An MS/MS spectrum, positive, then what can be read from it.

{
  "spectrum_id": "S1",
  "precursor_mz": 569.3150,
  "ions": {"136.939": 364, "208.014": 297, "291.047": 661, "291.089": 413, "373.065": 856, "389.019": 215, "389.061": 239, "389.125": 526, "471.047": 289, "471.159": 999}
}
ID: Ion formula probably C24H50NaO13+. Another ion of the same compound would help confirm this. Elutes at 0.4 min.

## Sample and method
Organism listed for the study: Homo sapiens/Rattus norvegicus
Sample metadata: method: QTOF positive mode
Title: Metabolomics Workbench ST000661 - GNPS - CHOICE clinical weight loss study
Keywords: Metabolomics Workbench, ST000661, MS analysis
